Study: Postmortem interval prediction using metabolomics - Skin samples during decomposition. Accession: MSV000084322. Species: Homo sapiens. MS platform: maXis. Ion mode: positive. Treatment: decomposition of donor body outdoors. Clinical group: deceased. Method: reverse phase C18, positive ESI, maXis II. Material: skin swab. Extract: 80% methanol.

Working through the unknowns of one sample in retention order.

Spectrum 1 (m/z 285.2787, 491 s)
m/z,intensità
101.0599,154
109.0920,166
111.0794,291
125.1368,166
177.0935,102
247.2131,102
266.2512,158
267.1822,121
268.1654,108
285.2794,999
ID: Tentative composition C18H37O2+. This scan alone may not settle the call.

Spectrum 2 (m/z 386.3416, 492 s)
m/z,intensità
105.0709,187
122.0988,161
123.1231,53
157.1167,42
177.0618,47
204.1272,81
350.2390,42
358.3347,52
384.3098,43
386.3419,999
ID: Tentative composition C26H44NO+.

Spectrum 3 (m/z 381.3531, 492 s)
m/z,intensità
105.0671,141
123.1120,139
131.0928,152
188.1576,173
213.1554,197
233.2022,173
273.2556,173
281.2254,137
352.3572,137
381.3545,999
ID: Tentative composition C28H45+. This scan alone may not settle the call. Some main peaks are unassigned, so the spectrum may be mixed.

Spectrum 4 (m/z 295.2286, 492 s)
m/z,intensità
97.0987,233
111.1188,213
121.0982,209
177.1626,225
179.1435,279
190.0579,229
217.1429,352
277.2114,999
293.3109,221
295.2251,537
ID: Tentative composition C18H31O3+. This scan alone may not settle the call. Some main peaks are unassigned, so the spectrum may be mixed.

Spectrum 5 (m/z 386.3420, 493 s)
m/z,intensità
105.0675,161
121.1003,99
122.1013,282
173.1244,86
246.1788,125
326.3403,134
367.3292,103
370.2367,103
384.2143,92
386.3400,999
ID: Tentative composition C26H44NO+.

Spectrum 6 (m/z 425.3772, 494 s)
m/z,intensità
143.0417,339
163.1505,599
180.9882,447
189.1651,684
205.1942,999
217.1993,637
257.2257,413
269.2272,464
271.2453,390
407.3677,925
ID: Composition C30H49O+; not identified further. Some main peaks are unassigned, so the spectrum may be mixed.

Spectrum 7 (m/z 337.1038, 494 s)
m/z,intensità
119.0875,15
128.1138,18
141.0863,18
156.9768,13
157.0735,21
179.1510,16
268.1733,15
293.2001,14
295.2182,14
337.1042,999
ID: Composition C18H18NaO5+; not identified further. This ion alone may not settle the call.

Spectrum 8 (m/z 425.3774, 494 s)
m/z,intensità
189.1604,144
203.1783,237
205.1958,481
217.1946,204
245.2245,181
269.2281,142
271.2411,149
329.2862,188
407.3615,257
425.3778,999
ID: Composition C30H49O+; not identified further.

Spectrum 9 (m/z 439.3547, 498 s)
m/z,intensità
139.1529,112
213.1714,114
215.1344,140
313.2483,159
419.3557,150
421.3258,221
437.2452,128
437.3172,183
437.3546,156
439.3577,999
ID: Tentative composition C30H47O2+. This scan alone may not settle the call.

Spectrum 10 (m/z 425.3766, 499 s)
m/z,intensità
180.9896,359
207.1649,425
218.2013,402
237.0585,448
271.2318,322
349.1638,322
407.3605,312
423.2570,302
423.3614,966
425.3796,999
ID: Composition C30H49O+; not identified further. This scan alone may not settle the call. Some main peaks are unassigned, so the spectrum may be mixed.

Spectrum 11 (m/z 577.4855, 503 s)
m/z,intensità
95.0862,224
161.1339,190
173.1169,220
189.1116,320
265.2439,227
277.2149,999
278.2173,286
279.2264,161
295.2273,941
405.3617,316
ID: Composition C36H65O5+; not identified further. This scan alone may not settle the call.

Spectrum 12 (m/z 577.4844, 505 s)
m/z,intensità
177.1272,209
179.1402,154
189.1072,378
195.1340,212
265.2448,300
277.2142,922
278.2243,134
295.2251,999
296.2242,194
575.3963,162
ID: Tentative composition C36H65O5+. This scan alone may not settle the call.

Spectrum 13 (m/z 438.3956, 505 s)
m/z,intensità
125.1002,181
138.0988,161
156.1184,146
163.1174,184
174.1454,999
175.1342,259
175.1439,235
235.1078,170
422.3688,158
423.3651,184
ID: Unassigned.

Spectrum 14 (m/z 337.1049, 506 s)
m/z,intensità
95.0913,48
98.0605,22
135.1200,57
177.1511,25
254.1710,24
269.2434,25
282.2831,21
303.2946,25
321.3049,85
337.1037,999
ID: Tentative composition C18H18NaO5+. This ion alone may not settle the call.

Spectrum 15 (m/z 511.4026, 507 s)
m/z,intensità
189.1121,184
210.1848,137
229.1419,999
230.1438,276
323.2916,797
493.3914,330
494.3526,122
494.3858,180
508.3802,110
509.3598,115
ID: C30H55O6+; most likely C30H54O6 as [M+H]+. No structure assigned. This scan alone may not settle the call.
Structure candidates for C30H54O6 [M+H]+, most likely first: CCCCCCCCC=CCCCCCCCC(=O)OCC(C)OC(=O)CCCCCCCC(=O)O (in silico): 0.04; CCCCCCCCC=CCCCCCCCC(=O)OCCCOC(=O)CCCCCCCC(=O)O (in silico): 0.04; CCCCCCCCC=CCCCCCCCC(=O)OC(C)COC(=O)CCCCCCCC(=O)O (in silico): 0.03; none of these: 0.89

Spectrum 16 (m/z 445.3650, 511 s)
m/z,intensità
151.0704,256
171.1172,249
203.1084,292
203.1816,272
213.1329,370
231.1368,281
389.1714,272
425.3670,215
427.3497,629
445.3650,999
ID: Tentative composition C29H49O3+. Some main peaks are unassigned, so the spectrum may be mixed.

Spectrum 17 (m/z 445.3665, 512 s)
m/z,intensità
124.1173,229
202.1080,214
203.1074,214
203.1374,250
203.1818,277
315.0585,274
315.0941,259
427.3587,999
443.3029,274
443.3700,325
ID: Mass differences fit H2O to 427.3587.

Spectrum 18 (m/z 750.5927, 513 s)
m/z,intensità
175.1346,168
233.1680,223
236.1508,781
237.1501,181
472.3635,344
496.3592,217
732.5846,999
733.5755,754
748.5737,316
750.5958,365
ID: Mass differences fit H2O to 732.5846.

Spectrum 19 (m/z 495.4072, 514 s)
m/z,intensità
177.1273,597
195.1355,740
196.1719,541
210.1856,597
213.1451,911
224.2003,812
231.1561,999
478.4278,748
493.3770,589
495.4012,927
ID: Unknown.

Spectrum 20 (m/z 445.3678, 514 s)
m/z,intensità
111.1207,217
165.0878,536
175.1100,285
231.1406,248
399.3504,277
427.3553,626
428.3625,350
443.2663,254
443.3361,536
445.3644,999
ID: Tentative composition C29H49O3+.

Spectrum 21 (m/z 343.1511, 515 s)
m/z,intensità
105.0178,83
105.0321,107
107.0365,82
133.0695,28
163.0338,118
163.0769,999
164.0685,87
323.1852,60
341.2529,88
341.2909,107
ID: Tentatively Di(propylene glycol) dibenzoate, CC(COCC(C)OC(=O)c1ccccc1)OC(=O)c1ccccc1 (C20H22O5, [M+H]+). This scan alone may not settle the call.
Structure candidates for C20H22O5 [M+H]+, most likely first: Di(propylene glycol) dibenzoate, CC(COCC(C)OC(=O)c1ccccc1)OC(=O)c1ccccc1: 0.69; 2-(2-benzoyloxypropoxy)propyl benzoate, CC(COC(=O)c1ccccc1)OCC(C)OC(=O)c1ccccc1: 0.05; none of these: 0.26

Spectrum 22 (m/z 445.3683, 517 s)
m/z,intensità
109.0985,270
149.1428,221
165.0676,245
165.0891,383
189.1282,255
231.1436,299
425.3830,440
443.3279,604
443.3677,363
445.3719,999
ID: Tentative composition C29H49O3+. This scan alone may not settle the call. Some main peaks are unassigned, so the spectrum may be mixed.

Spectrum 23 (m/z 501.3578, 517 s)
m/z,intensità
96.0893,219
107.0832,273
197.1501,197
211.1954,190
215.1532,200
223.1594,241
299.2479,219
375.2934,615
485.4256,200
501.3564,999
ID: Not annotated.

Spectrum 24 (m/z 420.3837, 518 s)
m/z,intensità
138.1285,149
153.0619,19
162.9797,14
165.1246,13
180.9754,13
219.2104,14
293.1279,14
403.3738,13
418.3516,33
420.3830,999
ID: Tentative composition C27H50NO2+.

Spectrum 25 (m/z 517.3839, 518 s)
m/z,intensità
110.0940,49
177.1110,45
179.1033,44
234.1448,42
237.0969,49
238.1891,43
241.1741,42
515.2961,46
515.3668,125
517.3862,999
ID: Tentative composition C30H54NaO5+. This scan alone may not settle the call.

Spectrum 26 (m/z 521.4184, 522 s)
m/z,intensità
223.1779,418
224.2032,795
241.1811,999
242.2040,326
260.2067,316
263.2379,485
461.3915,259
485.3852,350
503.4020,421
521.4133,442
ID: Tentative composition C30H58NaO5+. This ion alone may not settle the call.

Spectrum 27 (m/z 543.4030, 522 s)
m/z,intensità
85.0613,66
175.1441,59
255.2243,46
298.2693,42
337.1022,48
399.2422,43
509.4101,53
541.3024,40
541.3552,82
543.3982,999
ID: Tentative composition C32H56NaO5+. This ion alone may not settle the call.

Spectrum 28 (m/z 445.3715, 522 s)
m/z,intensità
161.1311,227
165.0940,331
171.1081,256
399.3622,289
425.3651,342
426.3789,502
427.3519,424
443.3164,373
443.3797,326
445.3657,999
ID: Tentative composition C29H49O3+. This scan alone may not settle the call. Some main peaks are unassigned, so the spectrum may be mixed.

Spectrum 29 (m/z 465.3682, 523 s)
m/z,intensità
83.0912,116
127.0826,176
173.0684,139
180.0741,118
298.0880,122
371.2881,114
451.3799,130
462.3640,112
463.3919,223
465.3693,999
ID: Tentative composition C30H50NaO2+. This ion alone may not settle the call. Some main peaks are unassigned, so the spectrum may be mixed.

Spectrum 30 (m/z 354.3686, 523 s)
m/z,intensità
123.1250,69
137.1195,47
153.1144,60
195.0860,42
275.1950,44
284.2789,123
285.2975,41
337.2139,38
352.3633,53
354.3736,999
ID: Tentative composition C23H48NO+. This scan alone may not settle the call.
